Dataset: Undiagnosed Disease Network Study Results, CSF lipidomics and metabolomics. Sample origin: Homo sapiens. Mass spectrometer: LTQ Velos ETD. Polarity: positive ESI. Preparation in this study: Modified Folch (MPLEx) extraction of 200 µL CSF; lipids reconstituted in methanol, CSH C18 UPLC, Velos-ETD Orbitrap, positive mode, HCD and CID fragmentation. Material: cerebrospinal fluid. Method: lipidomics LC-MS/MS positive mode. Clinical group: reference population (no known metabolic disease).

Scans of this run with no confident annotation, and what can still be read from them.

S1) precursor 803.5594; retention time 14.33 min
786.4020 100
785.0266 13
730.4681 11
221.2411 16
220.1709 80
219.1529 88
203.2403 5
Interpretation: Tentative composition C48H73N4O6+. What was isolated is the M+2 isotope of that ion.

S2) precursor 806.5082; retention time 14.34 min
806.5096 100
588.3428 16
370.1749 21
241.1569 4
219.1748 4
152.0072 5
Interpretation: [M+Na]+ of C48H69N3O6; a weak lead is CC(C)Cc1cc(Cn2c(=O)n(Cc3cc(CC(C)C)c(O)c(C(C)(C)C)c3)c(=O)n(Cc3cc(CC(C)C)c(O)c(C(C)(C)C)c3)c2=O)cc(C(C)(C)C)c1O or something close to it. Class: Benzene and substituted derivatives. (p = 0.51).
Chance of each structure for C48H69N3O6 [M+Na]+: Irganox 3114, CC(C)(C)c1cc(Cn2c(=O)n(Cc3cc(C(C)(C)C)c(O)c(C(C)(C)C)c3)c(=O)n(Cc3cc(C(C)(C)C)c(O)c(C(C)(C)C)c3)c2=O)cc(C(C)(C)C)c1O: 0.30 | CC(C)Cc1cc(Cn2c(=O)n(Cc3cc(CC(C)C)c(O)c(C(C)(C)C)c3)c(=O)n(Cc3cc(CC(C)C)c(O)c(C(C)(C)C)c3)c2=O)cc(C(C)(C)C)c1O: 0.03 | something else: 0.67
Peak formulas, by exact mass: 806.5096 precursor | 370.1749 C18H25N3NaO4+ | 241.1569 C15H22NaO+ | 219.1748 C15H23O+ | 152.0072 C3H3N3NaO3+

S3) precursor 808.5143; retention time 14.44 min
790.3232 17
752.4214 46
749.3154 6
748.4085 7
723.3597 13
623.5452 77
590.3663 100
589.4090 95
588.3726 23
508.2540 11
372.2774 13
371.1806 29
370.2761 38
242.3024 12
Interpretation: Tentative composition C48H69N3NaO6+. What was isolated is the M+2 isotope of that ion. (p = 0.64)

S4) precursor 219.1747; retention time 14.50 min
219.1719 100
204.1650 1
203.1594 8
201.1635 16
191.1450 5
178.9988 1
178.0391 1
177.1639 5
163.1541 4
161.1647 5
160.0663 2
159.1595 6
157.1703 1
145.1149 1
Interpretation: Losses from the precursor: H2O to 201.1635, C2H2O to 177.1639. Formula: undetermined. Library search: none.

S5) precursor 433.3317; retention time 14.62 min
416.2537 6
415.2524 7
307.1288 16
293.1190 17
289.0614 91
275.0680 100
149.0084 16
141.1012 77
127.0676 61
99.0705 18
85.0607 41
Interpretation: Tentative composition C27H45O4+. This scan alone may not settle the call. Much of the strong signal is not assigned to this ion.

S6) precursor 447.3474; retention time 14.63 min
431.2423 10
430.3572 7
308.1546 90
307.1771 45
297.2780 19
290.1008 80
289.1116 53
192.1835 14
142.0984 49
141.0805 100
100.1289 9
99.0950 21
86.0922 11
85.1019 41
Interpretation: Tentative composition C28H47O4+. Much of the strong signal is not assigned to this ion.

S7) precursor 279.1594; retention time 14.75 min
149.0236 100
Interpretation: [M+H]+ of C16H22O4; a weak lead is Dibutyl phthalate, CCCCOC(=O)c1ccccc1C(=O)OCCCC or something close to it. Class: Benzene and substituted derivatives. (p = 0.52).
Chance of each structure for C16H22O4 [M+H]+: Dibutyl phthalate, CCCCOC(=O)c1ccccc1C(=O)OCCCC: 0.52 | Diisobutyl phthalate, CC(C)COC(=O)c1ccccc1C(=O)OCC(C)C: 0.05 | Octyl hydrogen phthalate, CCCCCCCCOC(=O)c1ccccc1C(=O)O: 0.05 | something else: 0.38
Peak formulas, by exact mass: 149.0236 C8H5O3+

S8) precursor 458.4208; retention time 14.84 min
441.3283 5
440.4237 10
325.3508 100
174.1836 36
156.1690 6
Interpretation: Tentative composition C27H56NO4+. This scan alone may not settle the call.

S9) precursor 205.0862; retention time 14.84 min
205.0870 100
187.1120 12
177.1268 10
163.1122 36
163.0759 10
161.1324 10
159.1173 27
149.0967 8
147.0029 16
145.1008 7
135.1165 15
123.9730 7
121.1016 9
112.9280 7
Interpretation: Tentative composition C12H13O3+. This scan alone may not settle the call.

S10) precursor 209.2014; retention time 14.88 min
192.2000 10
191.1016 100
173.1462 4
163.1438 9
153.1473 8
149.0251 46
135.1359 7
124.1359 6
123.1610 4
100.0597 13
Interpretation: Reads as siloxane background ion. This scan alone may not settle the call. (p = 0.93)

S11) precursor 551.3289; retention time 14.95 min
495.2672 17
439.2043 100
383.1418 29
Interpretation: [M+H]+ of C34H47O4P; best candidate, uncertain: bis(2,4-ditert-butylphenyl) phenyl phosphate, CC(C)(C)c1ccc(OP(=O)(Oc2ccccc2)Oc2ccc(C(C)(C)C)cc2C(C)(C)C)c(C(C)(C)C)c1. Class: Organic phosphoric acids and derivatives. (p = 0.55).
Chance of each structure for C34H47O4P [M+H]+: bis(2,4-ditert-butylphenyl) phenyl phosphate, CC(C)(C)c1ccc(OP(=O)(Oc2ccccc2)Oc2ccc(C(C)(C)C)cc2C(C)(C)C)c(C(C)(C)C)c1: 0.55 | something else: 0.45
Peak formulas, by exact mass: 495.2672 C30H40O4P+ (C4H8 lost) | 439.2043 C26H32O4P+ | 383.1418 C22H24O4P+

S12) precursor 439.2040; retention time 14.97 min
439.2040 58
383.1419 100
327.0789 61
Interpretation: Likely formula C26H31O4P ([M+H]+, ion C26H32O4P+). (p = 0.78).
Chance of each structure for C26H31O4P [M+H]+: bis(4-tert-butylphenyl) phenyl phosphate, CC(C)(C)c1ccc(OP(=O)(Oc2ccccc2)Oc2ccc(C(C)(C)C)cc2)cc1: 0.30 | bis(2-tert-butylphenyl) phenyl phosphate, CC(C)(C)c1ccccc1OP(=O)(Oc1ccccc1)Oc1ccccc1C(C)(C)C: 0.12 | (2,4-ditert-butylphenyl) diphenyl phosphate, CC(C)(C)c1ccc(OP(=O)(Oc2ccccc2)Oc2ccccc2)c(C(C)(C)C)c1: 0.03 | something else: 0.55
Peak formulas, by exact mass: 439.2040 precursor | 383.1419 C22H24O4P+ (C4H8 lost) | 327.0789 C18H16O4P+

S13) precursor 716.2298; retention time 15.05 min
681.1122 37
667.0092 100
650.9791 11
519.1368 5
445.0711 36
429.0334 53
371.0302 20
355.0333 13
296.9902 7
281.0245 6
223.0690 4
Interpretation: Reads as siloxane background ion. This scan alone may not settle the call. (p = 0.93)

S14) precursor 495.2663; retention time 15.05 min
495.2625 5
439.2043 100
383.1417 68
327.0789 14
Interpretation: [M+H]+ of C30H39O4P; best candidate, uncertain: tris(4-tert-butylphenyl) phosphate, CC(C)(C)c1ccc(OP(=O)(Oc2ccc(C(C)(C)C)cc2)Oc2ccc(C(C)(C)C)cc2)cc1. Class: Organic phosphoric acids and derivatives. (p = 0.53).
Chance of each structure for C30H39O4P [M+H]+: tris(4-tert-butylphenyl) phosphate, CC(C)(C)c1ccc(OP(=O)(Oc2ccc(C(C)(C)C)cc2)Oc2ccc(C(C)(C)C)cc2)cc1: 0.53 | Tris(tert-butylphenyl) phosphate, CC(C)(C)c1ccccc1OP(=O)(Oc1ccccc1C(C)(C)C)Oc1ccccc1C(C)(C)C: 0.09 | tris[4-(2-methylpropyl)phenyl] phosphate, CC(C)Cc1ccc(OP(=O)(Oc2ccc(CC(C)C)cc2)Oc2ccc(CC(C)C)cc2)cc1: 0.06 | something else: 0.32
Peak formulas, by exact mass: 495.2625 precursor | 439.2043 C26H32O4P+ (C4H8 lost) | 383.1417 C22H24O4P+ | 327.0789 C18H16O4P+

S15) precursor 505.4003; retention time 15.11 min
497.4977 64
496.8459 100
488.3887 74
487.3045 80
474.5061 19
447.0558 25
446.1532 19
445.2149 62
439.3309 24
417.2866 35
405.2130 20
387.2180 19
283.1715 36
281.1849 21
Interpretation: Tentative composition C30H53N2O4+. This scan alone may not settle the call. Much of the strong signal is not assigned to this ion.
